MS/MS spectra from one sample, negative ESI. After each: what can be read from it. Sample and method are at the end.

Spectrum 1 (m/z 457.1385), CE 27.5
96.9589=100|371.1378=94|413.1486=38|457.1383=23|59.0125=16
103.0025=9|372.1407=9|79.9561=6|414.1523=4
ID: Tentative composition C17H29O12S-.
Peaks: 457.1383 C17H29O12S- (precursor); 413.1486 C16H29O10S- (loss of CO2); 371.1378 C14H27O9S- (loss of C3H2O3)

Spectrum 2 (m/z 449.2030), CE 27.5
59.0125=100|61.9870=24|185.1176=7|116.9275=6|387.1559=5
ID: Tentative composition C20H33O11-. The call may need more than this one scan.

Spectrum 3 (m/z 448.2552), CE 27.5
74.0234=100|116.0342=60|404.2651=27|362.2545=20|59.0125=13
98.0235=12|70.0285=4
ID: Precursor loses CO2 to 404.2651, C3H2O3 to 362.2545.

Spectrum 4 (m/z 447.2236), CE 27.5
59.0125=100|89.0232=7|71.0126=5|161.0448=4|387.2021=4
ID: Tentative composition C21H35O10-. The call may need more than this one scan.

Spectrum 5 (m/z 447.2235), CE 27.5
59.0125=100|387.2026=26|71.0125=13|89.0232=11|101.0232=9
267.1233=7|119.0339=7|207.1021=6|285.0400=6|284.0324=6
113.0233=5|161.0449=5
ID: Tentative composition C21H35O10-. The call may need more than this one scan.

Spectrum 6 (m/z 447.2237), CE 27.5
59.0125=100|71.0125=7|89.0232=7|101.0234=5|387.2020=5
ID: Tentative composition C21H35O10-. The call may need more than this one scan.

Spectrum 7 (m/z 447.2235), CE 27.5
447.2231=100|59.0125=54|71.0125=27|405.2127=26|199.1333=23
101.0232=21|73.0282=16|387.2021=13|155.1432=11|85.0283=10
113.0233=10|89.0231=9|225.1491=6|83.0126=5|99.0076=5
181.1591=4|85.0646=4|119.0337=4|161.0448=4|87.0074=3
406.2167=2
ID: Precursor loses C2H2O to 405.2127, C2H4O2 to 387.2021.

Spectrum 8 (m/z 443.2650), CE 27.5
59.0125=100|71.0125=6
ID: Tentative composition C23H39O8-. The call may need more than this one scan.

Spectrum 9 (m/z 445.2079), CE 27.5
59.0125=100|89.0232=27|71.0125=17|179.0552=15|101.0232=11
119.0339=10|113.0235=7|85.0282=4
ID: Tentative composition C21H33O10-. The call may need more than this one scan.

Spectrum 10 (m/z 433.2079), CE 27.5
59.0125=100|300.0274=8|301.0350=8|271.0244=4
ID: The ion is C20H33O10-.

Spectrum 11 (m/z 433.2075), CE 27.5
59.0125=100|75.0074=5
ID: The ion is C20H33O10-.

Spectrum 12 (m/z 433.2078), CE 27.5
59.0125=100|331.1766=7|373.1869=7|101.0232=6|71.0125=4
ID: The ion is C20H33O10-.

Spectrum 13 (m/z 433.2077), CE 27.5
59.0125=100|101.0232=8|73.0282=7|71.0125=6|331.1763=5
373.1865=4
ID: The ion is C20H33O10-.

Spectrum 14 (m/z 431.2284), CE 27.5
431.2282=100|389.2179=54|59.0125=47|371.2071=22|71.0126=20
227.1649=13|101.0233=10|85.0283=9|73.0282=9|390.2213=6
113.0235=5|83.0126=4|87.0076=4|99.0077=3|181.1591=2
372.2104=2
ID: The ion is C21H35O9-.

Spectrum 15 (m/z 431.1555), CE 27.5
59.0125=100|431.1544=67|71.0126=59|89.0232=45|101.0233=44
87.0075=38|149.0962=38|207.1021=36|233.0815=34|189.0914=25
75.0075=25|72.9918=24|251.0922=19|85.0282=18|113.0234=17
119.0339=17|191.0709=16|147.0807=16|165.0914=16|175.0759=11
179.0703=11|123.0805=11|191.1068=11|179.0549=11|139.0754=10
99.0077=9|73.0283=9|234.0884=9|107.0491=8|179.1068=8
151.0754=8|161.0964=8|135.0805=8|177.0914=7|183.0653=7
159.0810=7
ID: C19H27O11-; most likely C19H28O11 as [M-H]-. No structure assigned.

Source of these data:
Species named by the depositors: Portulaca oleracea
Mass spectrometer: Q Exactive
Dataset: Reference metabolome of Portulaca oleracea, several tissues, redundant spectra removed
